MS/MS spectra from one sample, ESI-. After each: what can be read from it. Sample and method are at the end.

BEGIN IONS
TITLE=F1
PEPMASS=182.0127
149.987 100 C3H4NO4S- (CH4O lost)
182.013 49 C4H8NO5S- (precursor)
79.957 21
155.036 2
167.022 2
106.980 2
80.965 2
134.149 1
143.877 1
END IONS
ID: Likely 2-(methoxycarbonylamino)ethanesulfonic acid, COC(=O)NCCS(=O)(=O)O (C4H9NO5S, [M-H]-). (p = 0.79). Retention 2.8 min. Energy setting: 40.
Ranked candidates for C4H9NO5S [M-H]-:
- 2-(methoxycarbonylamino)ethanesulfonic acid, COC(=O)NCCS(=O)(=O)O 0.79
- something else 0.21

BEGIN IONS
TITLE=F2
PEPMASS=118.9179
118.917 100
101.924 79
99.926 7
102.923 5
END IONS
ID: Likely inorganic or metal-containing ion. (p = 0.80) The spectrum may be mixed. Retention 2.8 min. Energy setting: 40.

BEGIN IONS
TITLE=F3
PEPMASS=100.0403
58.030 100 C2H4NO- (C2H2O lost)
100.040 14 C4H6NO2- (precursor)
51.020 6
51.040 6
END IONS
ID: C4H6NO2-; most likely C4H7NO2 as [M-H]-. No structure assigned. (p = 0.90) The spectrum may be mixed. Retention 2.8 min. Energy setting: 40.
Ranked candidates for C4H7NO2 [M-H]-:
- Diacetamide, CC(=O)NC(C)=O 0.35
- something else 0.65

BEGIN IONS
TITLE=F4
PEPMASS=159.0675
159.067 100 C8H7N4- (precursor)
132.057 60 C7H6N3- (HCN lost)
115.076 51
143.890 25
65.014 24 C3HN2- (C5H6N2 lost)
97.066 22
106.041 21 C5H4N3- (C3H3N lost)
118.041 21 C6H4N3- (C2H3N lost)
91.030 20 C5H3N2- (C3H4N2 lost)
119.049 17 C6H5N3-•
116.929 15
144.044 11 C7H4N4-•
113.060 9
144.891 8
105.046 7 C6H5N2- (C2H2N2 lost)
90.010 7 C4N3- (C4H7N lost)
87.045 5
73.030 5
END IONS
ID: Ion formula probably C8H7N4-. A better scan would help confirm this. (p = 0.71). Retention 2.8 min. Energy setting: 40.

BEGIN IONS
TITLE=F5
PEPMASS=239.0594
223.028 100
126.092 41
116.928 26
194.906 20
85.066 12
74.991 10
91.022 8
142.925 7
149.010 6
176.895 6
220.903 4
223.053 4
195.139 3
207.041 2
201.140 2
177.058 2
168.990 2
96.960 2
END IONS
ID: Low-mass fragments fit 85.066 C5H9O-. No confident formula. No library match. The spectrum may be mixed. Retention 2.8 min. Energy setting: 40.

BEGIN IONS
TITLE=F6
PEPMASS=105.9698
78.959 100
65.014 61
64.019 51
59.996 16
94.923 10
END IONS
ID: Losses from the precursor: HCN to 78.959. No confident formula. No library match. The spectrum may be mixed. Retention 2.8 min. Energy setting: 40.

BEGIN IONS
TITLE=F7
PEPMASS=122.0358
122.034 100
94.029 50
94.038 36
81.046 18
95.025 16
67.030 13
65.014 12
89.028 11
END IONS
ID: C5H4N3O-; most likely C5H5N3O as [M-H]-. No structure assigned. The spectrum may be mixed. Retention 2.8 min. Energy setting: 40.

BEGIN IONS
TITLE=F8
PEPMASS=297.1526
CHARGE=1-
297.153 100 C16H25O3S- (precursor)
183.012 46 C8H7O3S- (C8H18 lost)
149.010 8
184.020 6 C8H8O3S-•
197.028 4 C9H9O3S- (C7H16 lost)
163.061 3
198.035 2
234.248 2
65.042 1
END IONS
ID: [M-H]- of C16H26O3S; a weak lead is 4-decan-3-ylbenzenesulfonic acid, CCCCCCCC(CC)c1ccc(S(=O)(=O)O)cc1 or something close to it. (p = 0.50). Retention 2.8 min. Energy setting: 40.

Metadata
Acquired on: Thermo Q Exactive HF-X Orbitrap
Run type: pooled QC
Method: data-dependent MS/MS, negative mode
Sample metadata: chromatography: HILIC; SeQuant ZIC- pHILIC (150 x 2.1mm,5um); material: Brain
Study: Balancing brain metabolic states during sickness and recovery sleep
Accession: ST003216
